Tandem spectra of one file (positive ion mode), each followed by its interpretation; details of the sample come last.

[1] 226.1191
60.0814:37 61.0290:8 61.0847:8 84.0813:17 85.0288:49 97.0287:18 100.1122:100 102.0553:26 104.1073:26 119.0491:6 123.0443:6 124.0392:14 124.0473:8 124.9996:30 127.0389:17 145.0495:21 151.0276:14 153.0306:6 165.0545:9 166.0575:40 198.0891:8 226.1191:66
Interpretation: Fragments with one fitting formula: 127.0389 C6H7O3+, 124.0392 C6H6NO2+, 123.0443 C7H7O2+, 104.1073 C5H14NO+, 102.0553 C4H8NO2+, 100.1122 C6H14N+, 97.0287 C5H5O2+, 85.0288 C4H5O2+, 84.0813 C5H10N+, 61.0290 C2H5O2+, 60.0814 C3H10N+. RT 1.6 min.

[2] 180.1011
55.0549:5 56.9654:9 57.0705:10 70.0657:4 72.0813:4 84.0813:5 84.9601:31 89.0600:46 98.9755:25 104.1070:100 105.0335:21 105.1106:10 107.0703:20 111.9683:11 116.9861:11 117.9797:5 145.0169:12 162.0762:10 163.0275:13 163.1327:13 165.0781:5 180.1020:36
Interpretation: The ion is C10H14NO2+. RT 1.4 min.

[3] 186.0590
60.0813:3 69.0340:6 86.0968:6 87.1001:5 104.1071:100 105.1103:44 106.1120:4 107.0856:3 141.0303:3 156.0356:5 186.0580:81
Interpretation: Fragments with one fitting formula: 69.0340 C4H5O+. RT 1.5 min.

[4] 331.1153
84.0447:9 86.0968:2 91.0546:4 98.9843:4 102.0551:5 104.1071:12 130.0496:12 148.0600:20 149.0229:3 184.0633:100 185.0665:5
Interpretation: Fragments with one fitting formula: 130.0496 C5H8NO3+, 104.1071 C5H14NO+, 84.0447 C4H6NO+. RT 1.7 min.

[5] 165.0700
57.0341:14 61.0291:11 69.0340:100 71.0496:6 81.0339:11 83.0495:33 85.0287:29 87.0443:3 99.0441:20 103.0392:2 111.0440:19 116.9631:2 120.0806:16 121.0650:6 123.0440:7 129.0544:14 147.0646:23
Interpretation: Fragments with one fitting formula: 71.0496 C4H7O+, 61.0291 C2H5O2+, 57.0341 C3H5O+. RT 1.6 min.

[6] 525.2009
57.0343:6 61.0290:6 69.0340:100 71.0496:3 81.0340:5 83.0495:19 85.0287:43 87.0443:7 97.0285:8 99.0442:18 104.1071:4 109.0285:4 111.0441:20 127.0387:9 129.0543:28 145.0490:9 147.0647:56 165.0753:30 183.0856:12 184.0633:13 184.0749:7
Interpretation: Best ion formula, uncertain: C18H37O17+. Class: Fatty Acyls. RT 1.5 min.
Peak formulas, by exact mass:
- 183.0856 = C6H15O6+
- 165.0753 = C6H13O5+
- 147.0647 = C6H11O4+
- 145.0490 = C6H9O4+
- 129.0543 = C6H9O3+
- 127.0387 = C6H7O3+
- 111.0441 = C6H7O2+
- 109.0285 = C6H5O2+
- 99.0442 = C5H7O2+
- 97.0285 = C5H5O2+
- 87.0443 = C4H7O2+
- 85.0287 = C4H5O2+
- 83.0495 = C5H7O+
- 81.0340 = C5H5O+
- 69.0340 = C4H5O+
- 61.0290 = C2H5O2+
- 57.0343 = C3H5O+

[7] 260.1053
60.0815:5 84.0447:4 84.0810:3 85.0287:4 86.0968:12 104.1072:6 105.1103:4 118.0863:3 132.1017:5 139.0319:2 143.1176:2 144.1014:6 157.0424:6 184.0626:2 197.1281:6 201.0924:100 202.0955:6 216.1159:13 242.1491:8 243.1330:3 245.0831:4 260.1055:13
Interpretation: Neutral losses: CO2 to 216.1159. Ranked ion formulas (unconfirmed): C10H18N3O3S+ (score 0.62, explains 80%). If right, neutral C10H17N3O3S, [M+H]+. Assuming C10H18N3O3S+: fragments: 216.1159 C9H18N3OS+, 197.1281 C10H17N2O2+, 157.0424 C6H9N2OS+, 144.1014 C7H14NO2+, 132.1017 C6H14NO2+, 104.1072 C5H14NO+, 86.0968 C5H12N+, 85.0287 C4H5O2+, 60.0815 C3H10N+. RT 1.6 min.

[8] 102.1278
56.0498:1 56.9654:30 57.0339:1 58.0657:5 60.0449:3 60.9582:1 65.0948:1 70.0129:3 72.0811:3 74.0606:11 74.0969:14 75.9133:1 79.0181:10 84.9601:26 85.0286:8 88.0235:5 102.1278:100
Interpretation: The ion is C6H16N+. RT 0.3 min.

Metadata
The study covers: Bacteria, Fungi
MS platform: Q Exactive Plus
Study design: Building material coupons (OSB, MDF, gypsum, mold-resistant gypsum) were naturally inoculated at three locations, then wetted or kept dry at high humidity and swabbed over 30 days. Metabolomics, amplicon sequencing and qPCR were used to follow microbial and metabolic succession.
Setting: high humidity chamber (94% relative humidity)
Material: building material coupon swab
Dataset: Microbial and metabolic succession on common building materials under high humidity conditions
